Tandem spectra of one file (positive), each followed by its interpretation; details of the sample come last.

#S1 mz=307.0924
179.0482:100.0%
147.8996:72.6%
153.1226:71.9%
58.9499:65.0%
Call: Ion formula probably C17H16NaO4+. Some main peaks are unassigned, so the spectrum may be mixed. Retention time: 270 s. CE 35.

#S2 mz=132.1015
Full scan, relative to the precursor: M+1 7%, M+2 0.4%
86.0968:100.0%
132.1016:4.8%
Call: C6H14NO2+; most likely C6H13NO2 as [M+H]+. No structure assigned. Confidence 0.76. Retention time: 276 s. CE 35.
Candidates for C6H13NO2 [M+H]+, with the chance of each: Leucine, CC(C)CC(N)C(=O)O (32%) | Isoleucine, CCC(C)C(N)C(=O)O (11%) | 3-aminopentan-3-yl formate, CCC(N)(CC)OC=O (5%) | Norleucine, CCCCC(N)C(=O)O (4%) | something else (48%)

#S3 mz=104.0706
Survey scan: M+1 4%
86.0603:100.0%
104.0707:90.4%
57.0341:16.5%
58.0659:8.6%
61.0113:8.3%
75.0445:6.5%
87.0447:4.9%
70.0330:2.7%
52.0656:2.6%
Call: Assigned ions: 86.0603 C4H8NO+, 75.0445 C3H7O2+, 58.0659 C3H8N+, 57.0341 C3H5O+. [M+H]+ of C4H9NO2; a weak lead is 3-aminoisobutanoic acid, CC(CN)C(=O)O or something close to it. Confidence 0.69. Retention time: 276 s. CE 35.
Candidates for C4H9NO2 [M+H]+, with the chance of each: 3-aminoisobutanoic acid, CC(CN)C(=O)O (40%) | something else (60%)

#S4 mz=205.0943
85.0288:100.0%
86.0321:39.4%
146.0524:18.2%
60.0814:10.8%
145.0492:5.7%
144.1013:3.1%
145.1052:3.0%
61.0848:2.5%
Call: Small ions: 85.0288 C4H5O2+, 60.0814 C3H10N+. Possible markers: 85.0288 (the acylcarnitine marker). The spectrum may be mixed. Retention time: 283 s. CE 35.

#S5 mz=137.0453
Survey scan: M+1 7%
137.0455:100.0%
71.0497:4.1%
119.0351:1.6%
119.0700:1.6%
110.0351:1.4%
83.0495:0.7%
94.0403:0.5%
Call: Assigned ions: 119.0351 C5H3N4+, 110.0351 C4H4N3O+, 94.0403 C4H4N3+. The ion is C5H5N4O+. Retention time: 285 s. CE 35.

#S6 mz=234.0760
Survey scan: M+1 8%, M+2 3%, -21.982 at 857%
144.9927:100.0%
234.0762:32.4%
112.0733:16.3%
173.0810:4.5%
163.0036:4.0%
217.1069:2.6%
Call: Peaks explained: 144.9927 C3H6NaO3S+, 112.0733 C4H11NNaO+. C7H17NNaO4S+; most likely C7H17NO4S as [M+Na]+. No structure assigned. Likely class: Organic sulfonic acids and derivatives. Confidence 0.87. Retention time: 286 s. CE 35.
Candidates for C7H17NO4S [M+Na]+, with the chance of each: C[N+](C)(CCO)CCCS(=O)(=O)[O-] (32%) | something else (68%)

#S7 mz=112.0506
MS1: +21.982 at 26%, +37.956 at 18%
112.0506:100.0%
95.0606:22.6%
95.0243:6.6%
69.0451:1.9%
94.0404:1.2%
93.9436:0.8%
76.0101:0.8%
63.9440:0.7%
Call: Peaks explained: 95.0243 C4H3N2O+, 94.0404 C4H4N3+, 69.0451 C3H5N2+. The ion is C4H6N3O+. Retention time: 289 s. CE 35.

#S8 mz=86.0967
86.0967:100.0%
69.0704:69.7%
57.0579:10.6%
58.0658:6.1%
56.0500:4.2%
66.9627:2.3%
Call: Main product ions: 69.0704 C5H9+, 58.0658 C3H8N+, 56.0500 C3H6N+. C5H12N+; most likely C5H11N as [M+H]+. No structure assigned. Confidence 0.82. Retention time: 289 s. CE 35.

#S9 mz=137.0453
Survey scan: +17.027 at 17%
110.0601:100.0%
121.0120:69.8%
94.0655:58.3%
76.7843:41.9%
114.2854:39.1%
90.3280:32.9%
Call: Ion formula probably C5H5N4O+. This scan alone may not settle the call. Some main peaks are unassigned, so the spectrum may be mixed. Retention time: 295 s. CE 35.

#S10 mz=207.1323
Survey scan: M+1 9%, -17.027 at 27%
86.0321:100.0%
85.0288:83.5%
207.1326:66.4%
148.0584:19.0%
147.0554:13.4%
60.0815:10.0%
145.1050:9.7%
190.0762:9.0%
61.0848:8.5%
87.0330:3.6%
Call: Ion formula probably C8H19N2O4+. Another ion of the same compound would help confirm this. Retention time: 295 s. CE 35.

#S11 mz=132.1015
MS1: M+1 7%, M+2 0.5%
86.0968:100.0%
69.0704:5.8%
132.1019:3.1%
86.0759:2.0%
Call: Fragments: 86.0968 C5H12N+, 69.0704 C5H9+. C6H14NO2+; most likely C6H13NO2 as [M+H]+. No structure assigned. Confidence 0.77. Retention time: 298 s. CE 35.
Candidates for C6H13NO2 [M+H]+, with the chance of each: Leucine, CC(C)CC(N)C(=O)O (32%) | Isoleucine, CCC(C)C(N)C(=O)O (8%) | Norleucine, CCCCC(N)C(=O)O (4%) | something else (56%)

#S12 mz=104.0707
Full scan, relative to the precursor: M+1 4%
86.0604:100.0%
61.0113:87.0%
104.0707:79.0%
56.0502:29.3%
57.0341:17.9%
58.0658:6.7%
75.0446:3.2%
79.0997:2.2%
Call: Assigned ions: 86.0604 C4H8NO+, 58.0658 C3H8N+, 57.0341 C3H5O+, 56.0502 C3H6N+. [M+H]+ of C4H9NO2; best candidate, uncertain: 3-aminoisobutanoic acid, CC(CN)C(=O)O. Confidence 0.61. Retention time: 304 s. CE 35.
Candidates for C4H9NO2 [M+H]+, with the chance of each: 3-aminoisobutanoic acid, CC(CN)C(=O)O (61%) | something else (39%)

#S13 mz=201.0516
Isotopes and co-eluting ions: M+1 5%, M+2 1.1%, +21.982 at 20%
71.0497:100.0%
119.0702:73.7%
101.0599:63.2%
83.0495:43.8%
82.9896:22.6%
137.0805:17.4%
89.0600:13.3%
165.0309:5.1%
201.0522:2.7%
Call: Fragments: 119.0702 C5H11O3+, 101.0599 C5H9O2+, 71.0497 C4H7O+. Likely OCC(CO)(CO)COP(O)O (C5H13O6P, [M+H]+). Confidence 0.72. Retention time: 307 s. CE 35.
Candidates for C5H13O6P [M+H]+, with the chance of each: OCC(CO)(CO)COP(O)O (72%) | something else (28%)

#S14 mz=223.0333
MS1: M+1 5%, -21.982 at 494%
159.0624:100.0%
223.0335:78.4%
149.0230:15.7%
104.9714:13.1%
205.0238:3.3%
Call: Ion formula probably C5H13NaO6P+. Retention time: 308 s. CE 35.

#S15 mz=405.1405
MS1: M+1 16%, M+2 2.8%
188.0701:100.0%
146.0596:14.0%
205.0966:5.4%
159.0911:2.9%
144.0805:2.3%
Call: Tentative formulas, best first: C16H26N2O8P+ (100% of fragment height). Retention time: 311 s. CE 35.

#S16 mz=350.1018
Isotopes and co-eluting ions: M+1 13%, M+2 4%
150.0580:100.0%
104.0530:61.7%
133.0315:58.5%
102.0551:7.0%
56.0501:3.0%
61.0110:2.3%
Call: Tentative formulas, best first: C17H20NO5S+ (97% of fragment height). Small ions: 102.0551 C4H8NO2+. Retention time: 314 s. CE 35.

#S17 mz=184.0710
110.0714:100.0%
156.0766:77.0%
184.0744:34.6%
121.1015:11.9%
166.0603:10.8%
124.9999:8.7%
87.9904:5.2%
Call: Main product ions: 166.0603 C7H8N3O2+, 156.0766 C6H10N3O2+, 110.0714 C5H8N3+. Likely 2-formamido-3-(1H-imidazol-5-yl)propanoic acid, O=CNC(Cc1cnc[nH]1)C(=O)O (C7H9N3O3, [M+H]+). Likely class: Carboxylic acids and derivatives. Confidence 0.74. Retention time: 320 s. CE 35.
Candidates for C7H9N3O3 [M+H]+, with the chance of each: 2-formamido-3-(1H-imidazol-5-yl)propanoic acid, O=CNC(Cc1cnc[nH]1)C(=O)O (74%) | something else (26%)

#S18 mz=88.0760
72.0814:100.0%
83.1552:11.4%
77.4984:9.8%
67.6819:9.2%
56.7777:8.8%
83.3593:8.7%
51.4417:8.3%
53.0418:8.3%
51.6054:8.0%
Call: The ion is C4H10NO+. This scan alone may not settle the call. Retention time: 320 s. CE 35.

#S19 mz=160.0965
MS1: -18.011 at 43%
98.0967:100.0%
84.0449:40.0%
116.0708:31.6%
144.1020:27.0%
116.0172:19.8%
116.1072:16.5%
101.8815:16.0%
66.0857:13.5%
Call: Peaks explained: 116.1072 C6H14NO+, 116.0708 C5H10NO2+, 98.0967 C6H12N+, 84.0449 C4H6NO+. C7H14NO3+; most likely C7H13NO3 as [M+H]+. No structure assigned. Confidence 0.89. Retention time: 323 s. CE 35.
Candidates for C7H13NO3 [M+H]+, with the chance of each: 3-hydroxy-2-(prop-2-enylamino)butanoic acid, C=CCNC(C(=O)O)C(C)O (7%) | 1-(1-hydroxyethyl)pyrrolidine-2-carboxylic acid, CC(O)N1CCCC1C(=O)O (4%) | something else (89%)

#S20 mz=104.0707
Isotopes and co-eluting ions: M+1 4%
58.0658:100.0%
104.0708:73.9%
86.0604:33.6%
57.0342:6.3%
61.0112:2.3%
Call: Likely 3-aminoisobutanoic acid, CC(CN)C(=O)O (C4H9NO2, [M+H]+). Confidence 0.70. Retention time: 326 s. CE 35.
Candidates for C4H9NO2 [M+H]+, with the chance of each: 3-aminoisobutanoic acid, CC(CN)C(=O)O (70%) | something else (30%)

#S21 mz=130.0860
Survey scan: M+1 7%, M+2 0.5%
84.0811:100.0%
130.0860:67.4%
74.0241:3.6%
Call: C6H12NO2+; most likely C6H11NO2 as [M+H]+. No structure assigned. Confidence 0.77. Retention time: 326 s. CE 35.

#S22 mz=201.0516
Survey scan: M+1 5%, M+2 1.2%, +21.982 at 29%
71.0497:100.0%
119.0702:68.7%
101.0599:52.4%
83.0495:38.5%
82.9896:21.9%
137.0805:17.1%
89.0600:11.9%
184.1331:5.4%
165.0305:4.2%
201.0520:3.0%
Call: Peaks explained: 119.0702 C5H11O3+, 71.0497 C4H7O+. Likely OCC(CO)(CO)COP(O)O (C5H13O6P, [M+H]+). Confidence 0.72. Retention time: 332 s. CE 35.
Candidates for C5H13O6P [M+H]+, with the chance of each: OCC(CO)(CO)COP(O)O (72%) | something else (28%)

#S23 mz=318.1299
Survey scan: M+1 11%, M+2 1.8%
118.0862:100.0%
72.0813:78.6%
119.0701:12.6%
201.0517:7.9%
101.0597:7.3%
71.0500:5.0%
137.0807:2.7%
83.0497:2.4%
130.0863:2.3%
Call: Tentative formulas, best first: C10H25NO8P+ (97% of fragment height); C12H20N3O7+ (97% of fragment height). If right, neutral C10H24NO8P, [M+H]+. Under C10H25NO8P+: peaks explained: 201.0517 C5H14O6P+, 119.0701 C5H11O3+, 118.0862 C5H12NO2+, 72.0813 C4H10N+. Retention time: 336 s. CE 35.

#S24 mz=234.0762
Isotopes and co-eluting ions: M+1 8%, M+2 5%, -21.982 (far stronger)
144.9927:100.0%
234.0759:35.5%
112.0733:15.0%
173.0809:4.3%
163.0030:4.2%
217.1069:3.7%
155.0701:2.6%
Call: Main product ions: 144.9927 C3H6NaO3S+, 112.0733 C4H11NNaO+. C7H17NNaO4S+; most likely C7H17NO4S as [M+Na]+. No structure assigned. Confidence 0.86. Retention time: 342 s. CE 35.
Candidates for C7H17NO4S [M+Na]+, with the chance of each: C[N+](C)(CCO)CCCS(=O)(=O)[O-] (32%) | something else (68%)

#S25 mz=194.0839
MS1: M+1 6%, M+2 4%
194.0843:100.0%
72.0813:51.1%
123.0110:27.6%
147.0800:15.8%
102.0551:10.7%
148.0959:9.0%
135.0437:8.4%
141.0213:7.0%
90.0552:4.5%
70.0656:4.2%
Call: Fragment formulas: 123.0110 C3H7O3S+, 102.0551 C4H8NO2+, 72.0813 C4H10N+. Ion formula probably C7H16NO3S+. Confidence 0.77. Retention time: 342 s. CE 35.

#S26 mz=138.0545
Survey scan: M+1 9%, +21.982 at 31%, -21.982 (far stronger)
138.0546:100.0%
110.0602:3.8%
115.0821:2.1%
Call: The ion is C7H8NO2+. This scan alone may not settle the call. Confidence 0.98. Retention time: 345 s. CE 35.

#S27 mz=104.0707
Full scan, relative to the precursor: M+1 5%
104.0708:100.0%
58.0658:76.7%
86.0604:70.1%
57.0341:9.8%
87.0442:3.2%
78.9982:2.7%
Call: Fragments: 87.0442 C4H7O2+, 86.0604 C4H8NO+, 58.0658 C3H8N+, 57.0341 C3H5O+. Likely 3-aminoisobutanoic acid, CC(CN)C(=O)O (C4H9NO2, [M+H]+). Confidence 0.70. Retention time: 348 s. CE 35.
Candidates for C4H9NO2 [M+H]+, with the chance of each: 3-aminoisobutanoic acid, CC(CN)C(=O)O (70%) | something else (30%)

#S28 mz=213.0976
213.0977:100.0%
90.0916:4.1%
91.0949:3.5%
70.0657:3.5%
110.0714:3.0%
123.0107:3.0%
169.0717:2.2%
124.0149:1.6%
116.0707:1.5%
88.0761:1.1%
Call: The ion is C7H18NO4S+. The selected precursor is its M+1 isotope peak. Confidence 0.98. Retention time: 349 s. CE 35.

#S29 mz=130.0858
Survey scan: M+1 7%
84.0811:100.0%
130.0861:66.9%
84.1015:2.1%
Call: C6H12NO2+; most likely C6H11NO2 as [M+H]+. No structure assigned. Confidence 0.77. Retention time: 352 s. CE 35.
Candidates for C6H11NO2 [M+H]+, with the chance of each: cycloleucine, NC1(C(=O)O)CCCC1 (11%) | something else (89%)

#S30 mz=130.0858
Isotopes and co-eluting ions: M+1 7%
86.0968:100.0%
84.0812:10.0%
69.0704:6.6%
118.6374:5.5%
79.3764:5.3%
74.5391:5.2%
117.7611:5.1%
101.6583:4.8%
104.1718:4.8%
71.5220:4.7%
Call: The ion is C6H12NO2+. Confidence 1.00. Retention time: 352 s. CE 35.

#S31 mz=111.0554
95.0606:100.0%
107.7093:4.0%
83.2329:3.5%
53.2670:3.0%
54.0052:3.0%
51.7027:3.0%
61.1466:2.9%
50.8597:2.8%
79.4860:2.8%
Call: Ion formula probably C5H7N2O+. This scan alone may not settle the call. Retention time: 355 s. CE 35.

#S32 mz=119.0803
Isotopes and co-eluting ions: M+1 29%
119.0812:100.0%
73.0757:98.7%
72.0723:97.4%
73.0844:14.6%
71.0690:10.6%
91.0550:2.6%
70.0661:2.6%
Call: Precursor loses CH2O2 to 73.0757. Small ions: 73.0757 C3H9N2+. Retention time: 358 s. CE 35.

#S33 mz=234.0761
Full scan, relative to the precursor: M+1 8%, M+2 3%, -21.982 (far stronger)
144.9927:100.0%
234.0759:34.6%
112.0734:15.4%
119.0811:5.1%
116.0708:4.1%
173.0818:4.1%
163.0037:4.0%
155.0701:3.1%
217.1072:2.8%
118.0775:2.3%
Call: Fragments: 144.9927 C3H6NaO3S+, 116.0708 C5H10NO2+, 112.0734 C4H11NNaO+. C7H17NNaO4S+; most likely C7H17NO4S as [M+Na]+. No structure assigned. Likely class: Organic sulfonic acids and derivatives. Confidence 0.77. Retention time: 365 s. CE 35.
Candidates for C7H17NO4S [M+Na]+, with the chance of each: C[N+](C)(CCO)CCCS(=O)(=O)[O-] (37%) | CCN(CCO)CCCS(=O)(=O)O (in silico) (3%) | something else (60%)

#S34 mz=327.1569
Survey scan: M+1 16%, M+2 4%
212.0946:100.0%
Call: Tentative formulas, best first: C12H27N2O6S+ (85% of fragment height). Retention time: 368 s. CE 35.

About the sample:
Organism: Mus musculus
Instrument: Thermo Q Exactive Orbitrap
Treatment: 13C-glucose infusion of dam for 3 hours
Material: fetal brain
Time: embryonic day 12
Genotype: wild type dam
Health: normal pregnancy (euglycemic)
Run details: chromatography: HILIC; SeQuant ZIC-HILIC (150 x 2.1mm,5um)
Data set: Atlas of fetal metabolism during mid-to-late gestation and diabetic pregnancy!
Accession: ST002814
